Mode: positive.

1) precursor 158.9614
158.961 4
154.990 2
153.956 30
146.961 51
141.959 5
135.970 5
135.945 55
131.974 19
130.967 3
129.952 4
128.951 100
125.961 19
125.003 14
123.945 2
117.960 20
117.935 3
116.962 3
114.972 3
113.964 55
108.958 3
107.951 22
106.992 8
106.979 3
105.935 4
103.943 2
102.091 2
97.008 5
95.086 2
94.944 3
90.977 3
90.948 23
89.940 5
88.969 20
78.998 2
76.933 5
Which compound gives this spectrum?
Likely inorganic or metal-containing ion. Confidence 0.80. It comes off at 1.5 min.

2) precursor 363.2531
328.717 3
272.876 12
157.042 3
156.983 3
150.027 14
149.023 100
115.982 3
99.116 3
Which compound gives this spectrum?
[M+H]+ of C22H34O4; a weak lead is Diheptyl phthalate, CCCCCCCOC(=O)c1ccccc1C(=O)OCCCCCCC or something close to it. Confidence 0.62. It comes off at 1.6 min.
Peak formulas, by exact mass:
  149.023 C8H5O3+
Candidates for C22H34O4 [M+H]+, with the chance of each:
  Diheptyl phthalate, CCCCCCCOC(=O)c1ccccc1C(=O)OCCCCCCC (10%)
  bis(2,4-dimethylpentan-3-yl) benzene-1,2-dicarboxylate, CC(C)C(OC(=O)c1ccccc1C(=O)OC(C(C)C)C(C)C)C(C)C (10%)
  Diisoheptyl phthalate, CC(C)CCCCOC(=O)c1ccccc1C(=O)OCCCCC(C)C (10%)
  bis(2-ethylpentyl) benzene-1,2-dicarboxylate, CCCC(CC)COC(=O)c1ccccc1C(=O)OCC(CC)CCC (8%)
  bis(2,2,3-trimethylbutyl) benzene-1,2-dicarboxylate, CC(C)C(C)(C)COC(=O)c1ccccc1C(=O)OCC(C)(C)C(C)C (3%)
  none of these (59%)

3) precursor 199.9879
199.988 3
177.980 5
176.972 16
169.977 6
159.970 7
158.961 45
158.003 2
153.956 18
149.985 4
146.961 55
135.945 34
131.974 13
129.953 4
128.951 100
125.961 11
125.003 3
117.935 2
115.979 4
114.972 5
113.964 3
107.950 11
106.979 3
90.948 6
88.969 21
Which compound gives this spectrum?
Likely inorganic or metal-containing ion. Confidence 0.80. It comes off at 1.6 min.

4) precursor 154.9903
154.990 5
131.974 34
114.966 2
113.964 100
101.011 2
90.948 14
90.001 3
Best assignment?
Likely inorganic or metal-containing ion. Confidence 0.80. It comes off at 1.6 min.

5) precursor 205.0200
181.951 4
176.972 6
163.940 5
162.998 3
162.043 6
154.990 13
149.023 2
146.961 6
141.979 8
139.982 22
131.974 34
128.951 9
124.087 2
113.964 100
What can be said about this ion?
Likely inorganic or metal-containing ion. Confidence 0.80. It comes off at 1.7 min.

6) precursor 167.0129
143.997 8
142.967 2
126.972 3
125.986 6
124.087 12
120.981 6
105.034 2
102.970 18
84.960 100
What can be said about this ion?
Likely inorganic or metal-containing ion. Confidence 0.80. It comes off at 1.7 min.

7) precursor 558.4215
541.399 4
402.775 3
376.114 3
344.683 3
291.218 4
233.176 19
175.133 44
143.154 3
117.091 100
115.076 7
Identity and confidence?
[M+NH4]+ of C27H56O10; a weak lead is PPG (9), CC(O)COC(C)COC(C)COC(C)COC(C)COC(C)COC(C)COC(C)COC(C)CO or something close to it. Likely class: Organooxygen compounds. Confidence 0.65. It comes off at 1.8 min.
Peak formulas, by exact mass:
  115.076 C6H11O2+
  117.091 C6H13O2+
  175.133 C9H19O3+
  233.176 C12H25O4+
Candidates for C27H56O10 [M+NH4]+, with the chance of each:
  PPG (9), CC(O)COC(C)COC(C)COC(C)COC(C)COC(C)COC(C)COC(C)COC(C)CO (33%)
  none of these (67%)

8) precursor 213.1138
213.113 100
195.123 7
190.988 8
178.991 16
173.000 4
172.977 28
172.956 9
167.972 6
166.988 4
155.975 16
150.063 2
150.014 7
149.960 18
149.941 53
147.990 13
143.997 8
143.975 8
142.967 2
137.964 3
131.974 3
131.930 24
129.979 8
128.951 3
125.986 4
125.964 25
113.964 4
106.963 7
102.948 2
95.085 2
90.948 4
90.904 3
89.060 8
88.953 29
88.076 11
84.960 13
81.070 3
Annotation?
Tentative composition C11H17O4+. The call may need more than this one scan. Much of the strong signal is not assigned to this ion. It comes off at 1.8 min.

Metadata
Mass spectrometer: Q Exactive
Study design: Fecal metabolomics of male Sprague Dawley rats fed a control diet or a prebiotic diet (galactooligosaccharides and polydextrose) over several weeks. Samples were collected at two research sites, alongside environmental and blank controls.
Run type: blank
Dataset: ONR RatStudy
Repository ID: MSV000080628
